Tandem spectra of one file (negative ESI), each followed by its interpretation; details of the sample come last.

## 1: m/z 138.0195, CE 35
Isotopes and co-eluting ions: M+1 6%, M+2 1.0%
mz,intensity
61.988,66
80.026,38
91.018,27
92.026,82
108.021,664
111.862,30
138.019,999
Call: Likely formula C6H5NO3 ([M-H]-, ion C6H4NO3-). Retention 0.3 min.

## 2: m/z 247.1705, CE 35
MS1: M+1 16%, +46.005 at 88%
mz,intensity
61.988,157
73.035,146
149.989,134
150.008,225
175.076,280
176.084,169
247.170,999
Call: Ion formula C16H23O2-; adduct and structure open. Retention 0.3 min.

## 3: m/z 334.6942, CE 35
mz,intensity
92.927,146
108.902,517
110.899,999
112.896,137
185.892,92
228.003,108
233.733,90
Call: Likely inorganic or metal-containing ion. Retention 0.3 min.

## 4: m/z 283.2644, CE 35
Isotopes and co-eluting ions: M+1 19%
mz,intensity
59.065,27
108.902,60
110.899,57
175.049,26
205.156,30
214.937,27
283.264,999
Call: Best ion formula, uncertain: C18H35O2-. Retention 0.3 min.

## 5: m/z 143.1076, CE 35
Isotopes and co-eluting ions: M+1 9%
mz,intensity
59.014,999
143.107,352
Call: Likely formula C8H16O2 ([M-H]-, ion C8H15O2-). Retention 0.3 min.
Peak assignments: m/z 59.014 C2H3O2- (loss of C6H12); m/z 143.107 C8H15O2- (precursor)
Candidates for C8H16O2 [M-H]-, with the chance of each: 25% Hexyl acetate, CCCCCCOC(C)=O; 75% none of these

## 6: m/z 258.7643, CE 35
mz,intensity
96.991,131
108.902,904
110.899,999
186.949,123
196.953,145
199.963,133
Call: Likely inorganic or metal-containing ion. Retention 0.3 min.

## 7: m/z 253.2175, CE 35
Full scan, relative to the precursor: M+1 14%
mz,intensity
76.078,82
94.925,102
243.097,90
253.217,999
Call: Best ion formula, uncertain: C16H29O2-. Retention 0.3 min.

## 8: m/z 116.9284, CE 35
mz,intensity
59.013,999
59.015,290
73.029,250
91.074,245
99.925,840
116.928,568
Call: No confident match or formula. Retention 0.3 min.

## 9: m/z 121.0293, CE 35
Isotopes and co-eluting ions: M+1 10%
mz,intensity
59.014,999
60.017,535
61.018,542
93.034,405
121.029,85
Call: Likely formula C7H6O2 ([M-H]-, ion C7H5O2-). Retention 0.3 min.

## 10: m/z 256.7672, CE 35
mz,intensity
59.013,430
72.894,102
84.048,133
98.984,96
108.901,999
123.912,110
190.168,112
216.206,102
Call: Likely inorganic or metal-containing ion. A better scan would help confirm this. The spectrum may be mixed. Retention 0.3 min.

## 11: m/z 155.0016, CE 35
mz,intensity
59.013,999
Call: Ranked ion formulas (unconfirmed): C3H7O5S- (score 0.59, explains 64%); C5H4N2O2P- (score 0.10, explains 64%). The first would be C3H8O5S as [M-H]-. Retention 0.3 min.

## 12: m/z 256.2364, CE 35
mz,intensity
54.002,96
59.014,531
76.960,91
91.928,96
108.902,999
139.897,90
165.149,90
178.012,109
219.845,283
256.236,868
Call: Ion formula C16H31O2-; adduct and structure open. The selected precursor is its M+1 isotope peak. The spectrum may be mixed. Retention 0.3 min.

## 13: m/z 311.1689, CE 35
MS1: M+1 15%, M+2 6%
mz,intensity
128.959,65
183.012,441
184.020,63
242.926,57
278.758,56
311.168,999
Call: Best ion formula, uncertain: C17H27O3S-. Retention 0.3 min.
Peak assignments: m/z 183.012 C8H7O3S-; m/z 184.020 C8H8O3S-•; m/z 311.168 C17H27O3S- (precursor)
Candidates for C17H28O3S [M-H]-, with the chance of each: 9% 4-undecylbenzenesulfonic acid, CCCCCCCCCCCc1ccc(S(=O)(=O)O)cc1; 6% 4-undecan-3-ylbenzenesulfonic acid, CCCCCCCCC(CC)c1ccc(S(=O)(=O)O)cc1; 3% 4-undecan-2-ylbenzenesulfonic acid, CCCCCCCCCC(C)c1ccc(S(=O)(=O)O)cc1; 3% C11-LAS, CCCCCCC(CCCC)c1ccc(S(=O)(=O)O)cc1; 79% none of these

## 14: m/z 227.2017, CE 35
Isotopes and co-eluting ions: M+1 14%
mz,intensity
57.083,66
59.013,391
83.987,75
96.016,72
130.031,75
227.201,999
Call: Likely formula C14H28O2 ([M-H]-, ion C14H27O2-). Retention 0.3 min.
Peak assignments: m/z 59.013 C2H3O2-; m/z 227.201 C14H27O2- (precursor)
Candidates for C14H28O2 [M-H]-, with the chance of each: 25% Dodecyl acetate, CCCCCCCCCCCCOC(C)=O; 75% none of these

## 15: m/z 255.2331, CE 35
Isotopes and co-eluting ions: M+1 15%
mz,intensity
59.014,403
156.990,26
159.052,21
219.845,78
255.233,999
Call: [M-H]- of C16H32O2; a weak lead is Palmitic acid, CCCCCCCCCCCCCCCC(=O)O or something close to it. Retention 0.3 min.
Peak assignments: m/z 59.014 C2H3O2-; m/z 255.233 C16H31O2- (precursor)
Candidates for C16H32O2 [M-H]-, with the chance of each: 27% Palmitic acid, CCCCCCCCCCCCCCCC(=O)O; 73% none of these

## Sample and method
Organism: Vibrio cholerae
Instrument: Thermo Fusion Orbitrap
This injection: method: hilic neg; material: bacterial cells; strain: N16961 background; sample source: Bacterial origin; factor: mutanat
Title: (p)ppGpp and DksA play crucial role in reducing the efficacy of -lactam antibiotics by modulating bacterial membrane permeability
